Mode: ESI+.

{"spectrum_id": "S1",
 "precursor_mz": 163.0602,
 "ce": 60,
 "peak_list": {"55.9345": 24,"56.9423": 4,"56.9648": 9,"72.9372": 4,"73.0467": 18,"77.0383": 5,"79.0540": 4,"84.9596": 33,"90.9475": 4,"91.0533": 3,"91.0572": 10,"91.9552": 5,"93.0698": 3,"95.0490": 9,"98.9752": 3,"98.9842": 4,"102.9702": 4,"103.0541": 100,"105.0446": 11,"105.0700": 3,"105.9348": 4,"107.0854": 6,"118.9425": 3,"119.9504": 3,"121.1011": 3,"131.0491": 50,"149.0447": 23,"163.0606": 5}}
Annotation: Small ions: 149.0447 C5H9O5+, 105.0446 C6H5N2+, 95.0490 C6H7O+. No formula scored well. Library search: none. The spectrum may be mixed. It comes off at 6.0 min.

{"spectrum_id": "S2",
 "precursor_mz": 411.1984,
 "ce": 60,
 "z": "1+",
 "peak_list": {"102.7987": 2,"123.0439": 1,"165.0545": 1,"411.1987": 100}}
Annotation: The ion is C19H32NaO8+. A better scan would help confirm this. It comes off at 5.9 min.

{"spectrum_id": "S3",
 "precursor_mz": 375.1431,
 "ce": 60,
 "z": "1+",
 "peak_list": {"65.0386": [53, "C5H5+"],"81.0335": [56, "C5H5O+"],"91.0543": [25, "C7H7+"],"105.0448": 24,"105.0698": [21, "C8H9+"],"108.0204": [29, "C6H4O2+•"],"110.0362": [21, "C6H6O2+•"],"115.0543": [39, "C9H7+"],"121.0285": [23, "C7H5O2+"],"128.0622": [24, "C10H8+•"],"137.0597": [65, "C8H9O2+"],"141.0700": [21, "C11H9+"],"151.0390": [100, "C8H7O3+"],"151.0505": 31,"152.0621": [34, "C12H8+•"],"153.0547": [20, "C8H9O3+"],"153.0700": [24, "C12H9+"],"157.0650": [21, "C11H9O+"],"165.0697": [44, "C13H9+"],"177.0911": [66, "C11H13O2+"],"181.0644": [27, "C13H9O+"],"193.0860": [24, "C11H13O3+"],"197.0597": [28, "C13H9O2+"],"211.0759": [27, "C14H11O2+"],"226.0629": [28, "C14H10O3+•"],"239.0702": [63, "C15H11O3+"],"285.1118": [22, "C17H17O4+"],"313.1072": [75, "C18H17O5+"]}}
Annotation: Ion C20H23O7+, likely [M+H]+ of C20H22O7; structure open. It comes off at 5.8 min.

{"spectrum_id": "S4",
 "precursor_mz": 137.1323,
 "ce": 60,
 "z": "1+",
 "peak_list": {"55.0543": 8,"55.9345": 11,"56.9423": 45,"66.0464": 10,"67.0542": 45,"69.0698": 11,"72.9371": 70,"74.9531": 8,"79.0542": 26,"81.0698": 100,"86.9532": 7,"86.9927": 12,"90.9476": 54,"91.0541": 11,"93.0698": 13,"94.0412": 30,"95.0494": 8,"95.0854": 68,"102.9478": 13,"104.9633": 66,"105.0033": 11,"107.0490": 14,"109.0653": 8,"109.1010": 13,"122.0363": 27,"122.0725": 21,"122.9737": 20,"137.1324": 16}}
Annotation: The ion is C10H17+. Some main peaks are unassigned, so the spectrum may be mixed. The spectrum may be mixed. It comes off at 5.9 min.

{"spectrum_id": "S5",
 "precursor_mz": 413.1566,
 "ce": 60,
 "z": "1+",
 "peak_list": {"67.0542": [32, "C5H7+"],"69.0334": [35, "C4H5O+"],"69.0700": [38, "C5H9+"],"71.0491": [28, "C4H7O+"],"79.0541": [70, "C6H7+"],"81.0334": [25, "C5H5O+"],"83.0492": [32, "C5H7O+"],"85.0285": [46, "C4H5O2+"],"91.0542": [85, "C7H7+"],"93.0700": [43, "C7H9+"],"95.0490": [33, "C6H7O+"],"97.0648": [49, "C6H9O+"],"105.0447": 24,"105.0698": [100, "C8H9+"],"115.0543": [29, "C9H7+"],"117.0698": [26, "C9H9+"],"121.0648": [31, "C8H9O+"],"125.0600": [26, "C7H9O2+"],"129.0702": [31, "C10H9+"],"145.0644": [24, "C10H9O+"],"145.1010": [62, "C11H13+"],"158.0727": [33, "C11H10O+•"],"159.1169": [30, "C12H15+"],"163.1118": [31, "C11H15O+"],"173.0955": [65, "C12H13O+"],"187.1127": 41,"215.1070": [27, "C14H15O2+"],"413.1603": [41, "precursor"]}}
Annotation: Ion formula probably C21H26NaO7+. The call may need more than this one scan. It comes off at 6.1 min.

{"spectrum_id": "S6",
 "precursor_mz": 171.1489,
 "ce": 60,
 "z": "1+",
 "peak_list": {"55.0544": [23, "C4H7+"],"60.9575": 2,"61.9470": 2,"62.9357": 1,"65.0386": 1,"67.0541": 2,"69.0698": 2,"72.0443": [100, "C3H6NO+"],"78.9497": 2,"79.0542": 1,"81.0698": 1,"83.0855": [19, "C6H11+"],"88.9525": 6,"89.0708": [44, "C3H9N2O+"],"91.0541": 1,"93.0699": 2,"95.0491": 1,"106.9636": 1,"107.0852": 1,"109.1009": 1,"110.9565": 1,"111.0440": 2,"114.9708": 3,"128.9868": 3,"135.1167": 2,"143.0016": 3,"157.0179": 4,"171.1491": [51, "precursor"]}}
Annotation: Tentatively 3-Cyclohexyl-1,1-dimethylurea, CN(C)C(=O)NC1CCCCC1 (C9H18N2O, [M+H]+). It comes off at 6.0 min.
Candidates for C9H18N2O [M+H]+, with the chance of each: 3-Cyclohexyl-1,1-dimethylurea, CN(C)C(=O)NC1CCCCC1 0.54 | none of these 0.46

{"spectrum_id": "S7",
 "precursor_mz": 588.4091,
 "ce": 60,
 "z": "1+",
 "peak_list": {"147.1008": [1, "C7H15O3+"],"570.3991": [1, "C30H53N5NaO4+"],"588.4094": [100, "precursor"]}}
Annotation: Tentatively O=C1CCCCCNC(=O)CCCCCNC(=O)CCCCCNC(=O)CCCCCNC(=O)CCCCCN1 (C30H55N5O5, [M+Na]+). Another ion of the same compound would help confirm this. It comes off at 5.9 min.

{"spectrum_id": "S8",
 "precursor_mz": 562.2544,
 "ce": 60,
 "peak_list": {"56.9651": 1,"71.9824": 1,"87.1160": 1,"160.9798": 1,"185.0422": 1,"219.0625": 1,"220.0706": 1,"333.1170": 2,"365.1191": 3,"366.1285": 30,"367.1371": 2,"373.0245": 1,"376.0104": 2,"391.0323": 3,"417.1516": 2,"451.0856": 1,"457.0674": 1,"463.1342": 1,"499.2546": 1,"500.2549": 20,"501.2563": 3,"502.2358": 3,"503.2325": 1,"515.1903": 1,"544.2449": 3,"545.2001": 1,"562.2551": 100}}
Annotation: Ion C24H42NaO13+, likely [M+Na]+ of C24H42O13; structure open. The selected precursor is its M+1 isotope peak. It comes off at 6.1 min.

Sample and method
Organism or sample type: Quercus ilex
Acquired on: Thermo Q Exactive Orbitrap
Time: day 12
Treatment: combined stress (P. cinnamomi inoculation plus drought)
Method: positive mode
Material: leaf
Run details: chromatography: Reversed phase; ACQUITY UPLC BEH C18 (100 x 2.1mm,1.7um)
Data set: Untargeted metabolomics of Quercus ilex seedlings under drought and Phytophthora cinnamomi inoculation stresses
